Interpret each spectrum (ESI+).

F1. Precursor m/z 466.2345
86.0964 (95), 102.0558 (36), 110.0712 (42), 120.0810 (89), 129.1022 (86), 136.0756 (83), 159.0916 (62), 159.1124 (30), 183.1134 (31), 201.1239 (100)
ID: Ion formula probably C26H32N3O5+. Estimated probability 0.54. It comes off at 3.6 min.
Structure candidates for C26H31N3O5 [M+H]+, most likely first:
- COC(=O)C(Cc1ccccc1)NC(=O)C(Cc1c[nH]c2ccccc12)NC(=O)OC(C)(C)C, p=0.15
- none of these, p=0.85
Peaks:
- 201.1239 = C9H17N2O3+
- 183.1134 = C9H15N2O2+
- 159.1124 = C7H15N2O2+
- 159.0916 = C10H11N2+
- 136.0756 = C8H10NO+
- 110.0712 = C5H8N3+
- 102.0558 = C4H8NO2+
- 86.0964 = C5H12N+

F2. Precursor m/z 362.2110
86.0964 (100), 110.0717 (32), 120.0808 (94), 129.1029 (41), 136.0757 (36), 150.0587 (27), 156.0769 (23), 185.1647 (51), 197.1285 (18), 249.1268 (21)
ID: C16H32N3O4S+; most likely C16H31N3O4S as [M+H]+. No structure assigned. Estimated probability 0.85. It comes off at 3.6 min.
Peaks:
- 249.1268 = C10H21N2O3S+
- 197.1285 = C10H17N2O2+
- 185.1647 = C10H21N2O+
- 156.0769 = C6H10N3O2+
- 150.0587 = C5H12NO2S+
- 136.0757 = C8H10NO+
- 110.0717 = C5H8N3+
- 86.0964 = C5H12N+

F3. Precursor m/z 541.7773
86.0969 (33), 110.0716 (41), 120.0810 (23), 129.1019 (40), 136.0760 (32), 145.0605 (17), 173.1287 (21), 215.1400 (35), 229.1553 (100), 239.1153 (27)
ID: Small ions: 145.0605 C5H9N2O3+, 136.0760 C8H10NO+, 86.0969 C5H12N+. Possible markers: 136.0760 (tyrosine immonium), 86.0969 (leucine or isoleucine immonium). It comes off at 3.7 min.

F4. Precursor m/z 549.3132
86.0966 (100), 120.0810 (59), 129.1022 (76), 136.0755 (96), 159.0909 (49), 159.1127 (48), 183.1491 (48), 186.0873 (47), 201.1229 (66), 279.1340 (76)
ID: Small ions: 86.0966 C5H12N+. Possible markers: 86.0966 (leucine or isoleucine immonium). It comes off at 3.7 min.

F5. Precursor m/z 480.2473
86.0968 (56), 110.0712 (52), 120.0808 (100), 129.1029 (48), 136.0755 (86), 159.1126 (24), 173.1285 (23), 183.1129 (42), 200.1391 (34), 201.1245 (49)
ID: Small ions: 110.0712 C5H8N3+, 86.0968 C5H12N+. Possible markers: 110.0712 (histidine immonium), 86.0968 (leucine or isoleucine immonium). It comes off at 3.7 min.

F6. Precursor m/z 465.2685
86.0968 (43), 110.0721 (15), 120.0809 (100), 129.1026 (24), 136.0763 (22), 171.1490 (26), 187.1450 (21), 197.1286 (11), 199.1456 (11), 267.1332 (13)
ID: Small ions: 136.0763 C8H10NO+, 86.0968 C5H12N+. Possible markers: 136.0763 (tyrosine immonium), 86.0968 (leucine or isoleucine immonium). It comes off at 3.7 min.

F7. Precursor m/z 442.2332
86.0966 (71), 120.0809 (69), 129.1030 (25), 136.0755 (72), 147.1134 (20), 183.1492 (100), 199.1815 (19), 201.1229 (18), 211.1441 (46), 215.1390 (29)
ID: Small ions: 86.0966 C5H12N+. Possible markers: 86.0966 (leucine or isoleucine immonium). Formula candidates: C24H32N3O5+ (score 0.11, explains 93%). It comes off at 3.7 min.

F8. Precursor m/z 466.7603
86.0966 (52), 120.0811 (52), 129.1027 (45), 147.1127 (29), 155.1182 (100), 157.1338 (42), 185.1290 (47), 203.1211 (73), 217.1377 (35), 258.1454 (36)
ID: Small ions: 155.1182 C8H15N2O+, 147.1127 C6H15N2O2+, 86.0966 C5H12N+. Possible markers: 86.0966 (leucine or isoleucine immonium). It comes off at 3.7 min.

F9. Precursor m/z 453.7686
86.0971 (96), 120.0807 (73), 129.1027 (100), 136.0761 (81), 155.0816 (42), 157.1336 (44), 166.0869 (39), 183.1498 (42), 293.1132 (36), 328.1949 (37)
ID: Small ions: 136.0761 C8H10NO+, 86.0971 C5H12N+. Possible markers: 136.0761 (tyrosine immonium). It comes off at 3.8 min.

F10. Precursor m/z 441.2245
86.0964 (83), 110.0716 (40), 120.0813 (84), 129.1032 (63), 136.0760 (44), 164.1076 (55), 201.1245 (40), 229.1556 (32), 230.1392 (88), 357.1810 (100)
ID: Small ions: 164.1076 C10H14NO+, 136.0760 C8H10NO+, 86.0964 C5H12N+. Possible markers: 136.0760 (tyrosine immonium), 86.0964 (leucine or isoleucine immonium). It comes off at 3.8 min.

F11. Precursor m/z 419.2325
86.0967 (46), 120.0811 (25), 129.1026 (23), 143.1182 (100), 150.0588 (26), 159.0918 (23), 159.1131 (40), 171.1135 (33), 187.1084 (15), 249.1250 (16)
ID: Small ions: 159.0918 C10H11N2+, 143.1182 C7H15N2O+, 86.0967 C5H12N+. Possible markers: 159.0918 (tryptophan immonium), 86.0967 (leucine or isoleucine immonium). Formula candidates: C26H31N2O3+ (score 0.11, explains 79%); C18H35N4O5S+ (score 0.11, explains 84%). It comes off at 3.8 min.

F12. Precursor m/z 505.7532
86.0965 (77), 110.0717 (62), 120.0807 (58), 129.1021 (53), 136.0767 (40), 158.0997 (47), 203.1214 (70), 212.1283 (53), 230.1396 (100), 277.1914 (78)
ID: Small ions: 136.0767 C8H10NO+, 86.0965 C5H12N+. Possible markers: 136.0767 (tyrosine immonium), 86.0965 (leucine or isoleucine immonium). It comes off at 3.8 min.

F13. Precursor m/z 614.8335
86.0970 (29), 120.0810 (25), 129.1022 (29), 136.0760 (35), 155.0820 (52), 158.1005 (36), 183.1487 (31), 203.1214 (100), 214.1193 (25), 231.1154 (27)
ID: Small ions: 136.0760 C8H10NO+, 86.0970 C5H12N+. Possible markers: 136.0760 (tyrosine immonium), 86.0970 (leucine or isoleucine immonium). It comes off at 3.9 min.

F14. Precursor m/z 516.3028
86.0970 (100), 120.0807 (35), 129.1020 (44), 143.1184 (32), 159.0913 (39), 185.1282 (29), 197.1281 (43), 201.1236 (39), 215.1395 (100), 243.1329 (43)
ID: Small ions: 159.0913 C10H11N2+, 143.1184 C7H15N2O+, 86.0970 C5H12N+. Possible markers: 159.0913 (tryptophan immonium), 86.0970 (leucine or isoleucine immonium). It comes off at 3.9 min.

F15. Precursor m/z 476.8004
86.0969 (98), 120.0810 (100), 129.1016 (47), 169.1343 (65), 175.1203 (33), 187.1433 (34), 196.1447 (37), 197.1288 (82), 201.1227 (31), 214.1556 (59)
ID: Small ions: 169.1343 C9H17N2O+, 86.0969 C5H12N+. Possible markers: 86.0969 (leucine or isoleucine immonium). It comes off at 3.9 min.

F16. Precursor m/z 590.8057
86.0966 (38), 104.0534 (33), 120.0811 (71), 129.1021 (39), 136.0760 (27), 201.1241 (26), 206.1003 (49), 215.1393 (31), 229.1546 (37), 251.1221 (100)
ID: Small ions: 136.0760 C8H10NO+, 86.0966 C5H12N+. Possible markers: 136.0760 (tyrosine immonium), 86.0966 (leucine or isoleucine immonium). It comes off at 3.9 min.

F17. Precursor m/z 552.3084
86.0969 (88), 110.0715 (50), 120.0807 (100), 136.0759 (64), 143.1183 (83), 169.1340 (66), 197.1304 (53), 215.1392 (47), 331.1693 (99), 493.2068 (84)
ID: Small ions: 169.1340 C9H17N2O+, 143.1183 C7H15N2O+, 86.0969 C5H12N+. Possible markers: 86.0969 (leucine or isoleucine immonium). It comes off at 3.9 min.

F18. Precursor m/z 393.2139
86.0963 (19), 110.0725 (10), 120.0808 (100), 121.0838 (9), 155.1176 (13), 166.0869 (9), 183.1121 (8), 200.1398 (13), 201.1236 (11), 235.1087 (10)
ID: Tentatively Leu-Asn-Phe, CC(C)CC(N)C(=O)NC(CC(N)=O)C(=O)NC(Cc1ccccc1)C(=O)O or a related isomer (C19H28N4O5, [M+H]+). Class: Polypeptides. Estimated probability 0.52. It comes off at 4.0 min.
Peaks:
- 235.1087 = C12H15N2O3+
- 201.1236 = C9H17N2O3+
- 200.1398 = C9H18N3O2+
- 183.1121 = C9H15N2O2+
- 166.0869 = C9H12NO2+
- 155.1176 = C8H15N2O+
- 86.0963 = C5H12N+

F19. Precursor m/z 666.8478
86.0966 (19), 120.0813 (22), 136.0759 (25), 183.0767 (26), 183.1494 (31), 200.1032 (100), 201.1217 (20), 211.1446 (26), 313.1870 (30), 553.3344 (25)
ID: Small ions: 86.0966 C5H12N+. Possible markers: 86.0966 (leucine or isoleucine immonium). It comes off at 4.0 min.

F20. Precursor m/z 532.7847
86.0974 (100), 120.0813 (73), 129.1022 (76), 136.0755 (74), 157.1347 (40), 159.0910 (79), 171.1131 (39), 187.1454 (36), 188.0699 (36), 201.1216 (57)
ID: Small ions: 159.0910 C10H11N2+, 86.0974 C5H12N+. Possible markers: 159.0910 (tryptophan immonium), 86.0974 (leucine or isoleucine immonium). It comes off at 4.1 min.

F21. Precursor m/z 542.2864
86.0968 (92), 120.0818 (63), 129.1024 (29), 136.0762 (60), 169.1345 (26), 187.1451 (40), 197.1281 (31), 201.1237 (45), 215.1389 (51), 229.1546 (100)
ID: Small ions: 169.1345 C9H17N2O+, 136.0762 C8H10NO+, 86.0968 C5H12N+. Possible markers: 136.0762 (tyrosine immonium), 86.0968 (leucine or isoleucine immonium). Formula candidates: C29H40N3O7+ (score 0.11, explains 96%). It comes off at 4.2 min.

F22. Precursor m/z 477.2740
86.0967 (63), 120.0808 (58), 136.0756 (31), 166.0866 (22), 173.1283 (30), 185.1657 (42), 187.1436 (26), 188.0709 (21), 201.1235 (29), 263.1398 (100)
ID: Small ions: 86.0967 C5H12N+. Possible markers: 86.0967 (leucine or isoleucine immonium). It comes off at 4.2 min.

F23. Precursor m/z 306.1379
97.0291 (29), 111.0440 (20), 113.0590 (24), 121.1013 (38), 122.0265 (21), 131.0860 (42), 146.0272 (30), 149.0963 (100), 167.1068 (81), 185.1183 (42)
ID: C13H24NO5S+; most likely C13H23NO5S as [M+H]+. No structure assigned. Class: Carboxylic acids and derivatives. Estimated probability 0.86. It comes off at 4.2 min.
Peaks:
- 185.1183 = C10H17O3+
- 167.1068 = C10H15O2+
- 149.0963 = C10H13O+
- 146.0272 = C5H8NO2S+
- 131.0860 = C10H11+
- 122.0265 = C3H8NO2S+
- 121.1013 = C9H13+
- 113.0590 = C6H9O2+
- 111.0440 = C6H7O2+
- 97.0291 = C5H5O2+

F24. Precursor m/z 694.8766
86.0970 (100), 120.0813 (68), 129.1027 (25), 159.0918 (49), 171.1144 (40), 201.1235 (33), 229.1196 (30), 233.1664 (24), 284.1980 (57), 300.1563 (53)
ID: Small ions: 159.0918 C10H11N2+, 86.0970 C5H12N+. Possible markers: 159.0918 (tryptophan immonium), 86.0970 (leucine or isoleucine immonium). It comes off at 4.2 min.

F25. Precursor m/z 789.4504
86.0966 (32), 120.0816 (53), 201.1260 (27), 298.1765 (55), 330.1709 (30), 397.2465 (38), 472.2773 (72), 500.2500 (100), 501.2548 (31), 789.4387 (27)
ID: Small ions: 86.0966 C5H12N+. Possible markers: 86.0966 (leucine or isoleucine immonium). It comes off at 4.3 min.

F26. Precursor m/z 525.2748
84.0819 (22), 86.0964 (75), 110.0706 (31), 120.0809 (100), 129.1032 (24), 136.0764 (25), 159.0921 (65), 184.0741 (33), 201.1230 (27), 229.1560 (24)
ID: Small ions: 159.0921 C10H11N2+, 136.0764 C8H10NO+, 110.0706 C5H8N3+, 86.0964 C5H12N+. Possible markers: 159.0921 (tryptophan immonium), 136.0764 (tyrosine immonium), 110.0706 (histidine immonium). It comes off at 4.3 min.

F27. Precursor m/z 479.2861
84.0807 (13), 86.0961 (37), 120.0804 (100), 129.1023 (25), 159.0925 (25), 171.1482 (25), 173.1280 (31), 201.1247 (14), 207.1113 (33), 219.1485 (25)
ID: C24H39N4O6+; most likely C24H38N4O6 as [M+H]+. No structure assigned. This scan alone may not settle the call. Estimated probability 0.87. It comes off at 4.3 min.
Peaks:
- 219.1485 = C13H19N2O+
- 201.1247 = C9H17N2O3+
- 173.1280 = C8H17N2O2+
- 159.0925 = C10H11N2+
- 86.0961 = C5H12N+
- 84.0807 = C5H10N+

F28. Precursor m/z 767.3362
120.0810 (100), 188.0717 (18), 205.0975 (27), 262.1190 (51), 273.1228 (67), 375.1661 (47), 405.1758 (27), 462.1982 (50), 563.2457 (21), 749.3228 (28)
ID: Neutral losses: H2O to 749.3228. It comes off at 4.4 min.

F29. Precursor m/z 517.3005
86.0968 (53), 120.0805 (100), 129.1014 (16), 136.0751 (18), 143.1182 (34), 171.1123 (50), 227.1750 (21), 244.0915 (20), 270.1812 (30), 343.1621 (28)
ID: Ion formula probably C25H42N4NaO6+. This ion alone may not settle the call. Estimated probability 0.70. It comes off at 4.4 min.
Peaks:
- 270.1812 = C13H24N3O3+
- 244.0915 = C7H15N3NaO5+
- 227.1750 = C12H23N2O2+
- 171.1123 = C8H15N2O2+
- 143.1182 = C7H15N2O+
- 136.0751 = C8H10NO+
- 86.0968 = C5H12N+

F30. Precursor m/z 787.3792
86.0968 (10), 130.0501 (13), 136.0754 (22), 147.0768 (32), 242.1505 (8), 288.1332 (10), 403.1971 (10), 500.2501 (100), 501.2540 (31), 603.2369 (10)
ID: Small ions: 147.0768 C5H11N2O3+, 130.0501 C5H8NO3+, 86.0968 C5H12N+. It comes off at 4.4 min.

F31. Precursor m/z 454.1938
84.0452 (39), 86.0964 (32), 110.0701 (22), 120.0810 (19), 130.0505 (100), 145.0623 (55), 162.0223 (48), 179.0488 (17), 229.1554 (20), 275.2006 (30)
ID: Small ions: 130.0505 C5H8NO3+, 86.0964 C5H12N+, 84.0452 C4H6NO+. Possible markers: 84.0452 (glutamate or glutamine fragment). It comes off at 4.4 min.

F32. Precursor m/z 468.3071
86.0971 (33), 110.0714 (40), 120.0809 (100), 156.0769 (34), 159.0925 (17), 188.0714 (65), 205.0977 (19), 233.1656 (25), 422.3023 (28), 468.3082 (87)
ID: Ion formula C24H42N3O6+; adduct and structure open. This scan alone may not settle the call. Estimated probability 0.93. It comes off at 4.4 min.
Structure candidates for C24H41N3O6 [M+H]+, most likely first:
- O=C(O)CCCCCCCCCCCCCCCC(O)C(=O)NC(Cc1cnc[nH]1)C(=O)O (in silico), p=0.08
- CCCCCCCCC1OOC(CCCCCCCC(=O)NC(Cc2cnc[nH]2)C(=O)O)O1 (in silico), p=0.04
- none of these, p=0.88
Peaks:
- 468.3082 = precursor
- 422.3023 = C23H40N3O4+ (CH2O2 lost)
- 233.1656 = C14H21N2O+
- 205.0977 = C11H13N2O2+
- 188.0714 = C11H10NO2+
- 159.0925 = C10H11N2+
- 156.0769 = C6H10N3O2+
- 110.0714 = C5H8N3+
- 86.0971 = C5H12N+

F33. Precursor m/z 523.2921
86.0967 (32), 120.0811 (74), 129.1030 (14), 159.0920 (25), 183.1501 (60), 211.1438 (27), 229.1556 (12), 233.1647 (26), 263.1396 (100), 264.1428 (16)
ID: Small ions: 159.0920 C10H11N2+, 86.0967 C5H12N+. Possible markers: 159.0920 (tryptophan immonium). It comes off at 4.5 min.

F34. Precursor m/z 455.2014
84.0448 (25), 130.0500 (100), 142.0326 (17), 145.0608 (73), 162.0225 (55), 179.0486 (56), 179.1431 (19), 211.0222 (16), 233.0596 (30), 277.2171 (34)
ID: Small ions: 145.0608 C5H9N2O3+, 130.0500 C5H8NO3+, 84.0448 C4H6NO+. Possible markers: 84.0448 (glutamate or glutamine fragment). It comes off at 4.5 min.

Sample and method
Organism or sample type: Kyphosus
MS platform: maXis
Method: polar C18, ESI positive, DDA, maXis HD
Extract: 50% MeOH/H2O
Gut section: midgut 1
Material: gut digesta
Data set: Fishgut Samples from Kona June 2019
Tags: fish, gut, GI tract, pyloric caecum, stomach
